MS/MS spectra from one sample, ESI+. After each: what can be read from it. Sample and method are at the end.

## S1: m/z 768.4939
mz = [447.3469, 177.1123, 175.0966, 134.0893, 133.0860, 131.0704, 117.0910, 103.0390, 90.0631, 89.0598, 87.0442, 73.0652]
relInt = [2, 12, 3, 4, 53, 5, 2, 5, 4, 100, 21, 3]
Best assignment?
C34H74NO17+; most likely C34H70O17 as [M+NH4]+. No structure assigned. Confidence 0.82. Eluted at 135 s.
Fragment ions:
  177.1123: C8H17O4+
  133.0860: C6H13O3+
  131.0704: C6H11O3+
  103.0390: C4H7O3+
  89.0598: C4H9O2+
  87.0442: C4H7O2+
Chance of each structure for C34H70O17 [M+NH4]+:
  14% CCOCCOCCOCCOCCOCCOCCOCCOCCOCCOCCOCCOCCOCCOCCOCCOCCO (in silico)
  86% other

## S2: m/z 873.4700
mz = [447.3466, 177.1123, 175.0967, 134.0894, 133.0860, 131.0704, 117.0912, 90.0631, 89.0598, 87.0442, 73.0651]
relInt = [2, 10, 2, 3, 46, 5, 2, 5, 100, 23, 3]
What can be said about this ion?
By mass alone: 89.0598 C4H9O2+, 87.0442 C4H7O2+. Eluted at 137 s.

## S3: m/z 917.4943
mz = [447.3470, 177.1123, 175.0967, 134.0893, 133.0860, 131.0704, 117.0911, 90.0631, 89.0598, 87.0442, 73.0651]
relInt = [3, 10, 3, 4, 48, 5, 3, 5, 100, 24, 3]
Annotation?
By mass alone: 89.0598 C4H9O2+, 87.0442 C4H7O2+. Eluted at 139 s.

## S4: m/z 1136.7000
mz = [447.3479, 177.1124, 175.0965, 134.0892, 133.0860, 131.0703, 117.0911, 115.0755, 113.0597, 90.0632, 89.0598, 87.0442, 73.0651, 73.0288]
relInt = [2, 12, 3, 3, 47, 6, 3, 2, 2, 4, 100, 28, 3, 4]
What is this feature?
Tentatively OCCOCCOCCOCCOCCOCCOCCOCCOCCOCCOCCOCCOCCOCCOCCOCCOCCOCCOCCOCCOCCOCCOCCOCCOCCO (C50H102O26, [M+NH4]+). Confidence 0.67. Eluted at 149 s.
Fragment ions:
  177.1124: C8H17O4+
  133.0860: C6H13O3+
  131.0703: C6H11O3+
  89.0598: C4H9O2+
  87.0442: C4H7O2+
Chance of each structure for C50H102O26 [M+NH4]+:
  67% OCCOCCOCCOCCOCCOCCOCCOCCOCCOCCOCCOCCOCCOCCOCCOCCOCCOCCOCCOCCOCCOCCOCCOCCOCCO
  33% other

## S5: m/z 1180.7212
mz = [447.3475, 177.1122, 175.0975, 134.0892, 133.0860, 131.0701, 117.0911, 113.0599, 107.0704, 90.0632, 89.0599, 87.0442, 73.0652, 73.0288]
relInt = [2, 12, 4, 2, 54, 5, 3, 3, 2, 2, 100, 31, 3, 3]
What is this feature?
Tentatively OCCOCCOCCOCCOCCOCCOCCOCCOCCOCCOCCOCCOCCOCCOCCOCCOCCOCCOCCOCCOCCOCCOCCOCCOCCOCCO (C52H106O27, [M+NH4]+). Confidence 0.56. Eluted at 150 s.
Fragment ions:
  177.1122: C8H17O4+
  175.0975: C8H15O4+
  133.0860: C6H13O3+
  131.0701: C6H11O3+
  89.0599: C4H9O2+
  87.0442: C4H7O2+
Chance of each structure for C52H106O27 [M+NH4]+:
  56% OCCOCCOCCOCCOCCOCCOCCOCCOCCOCCOCCOCCOCCOCCOCCOCCOCCOCCOCCOCCOCCOCCOCCOCCOCCOCCO
  44% other

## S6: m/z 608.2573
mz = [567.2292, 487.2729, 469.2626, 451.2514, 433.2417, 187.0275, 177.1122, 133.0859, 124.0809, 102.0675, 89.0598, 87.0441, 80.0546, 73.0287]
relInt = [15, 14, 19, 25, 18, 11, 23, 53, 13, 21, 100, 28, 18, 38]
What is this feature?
By mass alone: 89.0598 C4H9O2+, 87.0441 C4H7O2+, 73.0287 C3H5O2+. Eluted at 171 s.

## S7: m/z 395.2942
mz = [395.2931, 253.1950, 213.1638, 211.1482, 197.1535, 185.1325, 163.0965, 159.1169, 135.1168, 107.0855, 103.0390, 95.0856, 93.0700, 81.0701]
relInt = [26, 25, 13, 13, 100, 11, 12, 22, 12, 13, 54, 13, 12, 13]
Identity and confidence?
Tentative composition C27H39O2+. Confidence 0.80. Eluted at 191 s.
Fragment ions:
  395.2931: precursor
  253.1950: C19H25+
  213.1638: C16H21+
  211.1482: C16H19+
  197.1535: C12H21O2+
  185.1325: C14H17+
  159.1169: C12H15+
  135.1168: C10H15+
  107.0855: C8H11+
  95.0856: C7H11+
  93.0700: C7H9+
  81.0701: C6H9+

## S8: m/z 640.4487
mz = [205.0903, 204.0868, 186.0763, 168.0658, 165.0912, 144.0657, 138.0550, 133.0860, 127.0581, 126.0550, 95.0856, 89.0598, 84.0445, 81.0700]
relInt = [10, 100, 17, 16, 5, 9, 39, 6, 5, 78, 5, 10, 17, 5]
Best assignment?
By mass alone: 144.0657 C6H10NO3+, 89.0598 C4H9O2+, 84.0445 C4H6NO+. Eluted at 192 s.

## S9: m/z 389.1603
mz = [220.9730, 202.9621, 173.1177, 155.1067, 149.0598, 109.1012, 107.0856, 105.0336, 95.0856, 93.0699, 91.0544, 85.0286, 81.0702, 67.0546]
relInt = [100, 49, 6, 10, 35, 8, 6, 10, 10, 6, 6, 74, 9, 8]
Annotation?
C16H30NaO7S+; most likely C16H30O7S as [M+Na]+. No structure assigned. Likely class: Fatty Acyls. Another ion of the same compound would help confirm this. Confidence 0.88. Eluted at 208 s.
Fragment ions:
  220.9730: C4H6NaO7S+
  202.9621: C4H4NaO6S+
  173.1177: C9H17O3+
  155.1067: C9H15O2+
  149.0598: C9H9O2+
  109.1012: C8H13+
  107.0856: C8H11+
  105.0336: C7H5O+
  95.0856: C7H11+
  93.0699: C7H9+
  91.0544: C7H7+
  85.0286: C4H5O2+
  81.0702: C6H9+
  67.0546: C5H7+

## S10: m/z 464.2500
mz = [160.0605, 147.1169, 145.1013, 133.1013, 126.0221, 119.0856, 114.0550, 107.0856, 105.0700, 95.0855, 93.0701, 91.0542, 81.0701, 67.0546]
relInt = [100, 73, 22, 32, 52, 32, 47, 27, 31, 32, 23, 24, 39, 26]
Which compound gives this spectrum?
Composition C21H38NO10+; not identified further. This scan alone may not settle the call. Confidence 0.91. Eluted at 211 s.
Fragment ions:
  160.0605: C6H10NO4+
  147.1169: C11H15+
  145.1013: C11H13+
  133.1013: C10H13+
  119.0856: C9H11+
  107.0856: C8H11+
  105.0700: C8H9+
  95.0855: C7H11+
  93.0701: C7H9+
  91.0542: C7H7+
  81.0701: C6H9+
  67.0546: C5H7+

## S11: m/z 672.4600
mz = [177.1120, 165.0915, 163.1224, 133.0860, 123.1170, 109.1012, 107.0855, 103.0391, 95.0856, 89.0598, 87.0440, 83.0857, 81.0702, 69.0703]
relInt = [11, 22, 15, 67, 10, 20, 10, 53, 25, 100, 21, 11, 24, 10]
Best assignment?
Formula candidates: C36H67NO8P+, score 0.55. Top candidate: [M+H]+ of C36H66NO8P. Assuming C36H67NO8P+: peaks explained: 165.0915 C10H13O2+, 123.1170 C9H15+, 109.1012 C8H13+, 107.0855 C8H11+, 103.0391 C4H7O3+, 95.0856 C7H11+, 87.0440 C4H7O2+, 83.0857 C6H11+, 81.0702 C6H9+, 69.0703 C5H9+. Eluted at 219 s.

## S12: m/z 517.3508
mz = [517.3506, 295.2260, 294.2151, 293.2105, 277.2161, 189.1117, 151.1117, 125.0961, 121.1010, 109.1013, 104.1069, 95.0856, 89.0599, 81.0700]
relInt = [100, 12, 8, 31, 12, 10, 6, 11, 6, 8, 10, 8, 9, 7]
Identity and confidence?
By mass alone: 121.1010 C9H13+, 109.1013 C8H13+, 104.1069 C5H14NO+, 95.0856 C7H11+, 89.0599 C4H9O2+, 81.0700 C6H9+. Eluted at 227 s.

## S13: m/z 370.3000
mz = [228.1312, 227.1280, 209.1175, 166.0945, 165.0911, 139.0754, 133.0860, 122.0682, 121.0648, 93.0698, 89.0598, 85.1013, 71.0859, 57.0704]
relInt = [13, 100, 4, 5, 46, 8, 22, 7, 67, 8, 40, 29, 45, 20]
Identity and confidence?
By mass alone: 93.0698 C7H9+, 89.0598 C4H9O2+, 85.1013 C6H13+, 71.0859 C5H11+, 57.0704 C4H9+. Eluted at 273 s.

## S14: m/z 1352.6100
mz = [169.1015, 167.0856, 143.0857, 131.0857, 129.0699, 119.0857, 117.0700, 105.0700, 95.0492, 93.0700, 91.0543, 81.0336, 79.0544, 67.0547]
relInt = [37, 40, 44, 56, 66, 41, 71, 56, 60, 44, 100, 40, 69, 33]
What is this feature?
By mass alone: 169.1015 C13H13+, 143.0857 C11H11+, 131.0857 C10H11+, 129.0699 C10H9+, 119.0857 C9H11+, 117.0700 C9H9+, 105.0700 C8H9+, 93.0700 C7H9+, 91.0543 C7H7+, 79.0544 C6H7+, 67.0547 C5H7+. Eluted at 292 s.

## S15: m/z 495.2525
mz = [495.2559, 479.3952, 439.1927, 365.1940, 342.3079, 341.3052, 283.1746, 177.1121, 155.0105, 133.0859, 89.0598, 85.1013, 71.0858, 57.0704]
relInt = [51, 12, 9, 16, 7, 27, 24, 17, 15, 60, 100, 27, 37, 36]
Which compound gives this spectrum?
By mass alone: 89.0598 C4H9O2+, 85.1013 C6H13+, 71.0858 C5H11+, 57.0704 C4H9+. Eluted at 301 s.

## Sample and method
Organism or sample type: Homo sapiens
Mass spectrometer: Q Exactive
Sample: extract: ethanol-water (9:1); method: C18 reverse phase, positive ESI, Q Exactive; time: day 5; material: feces
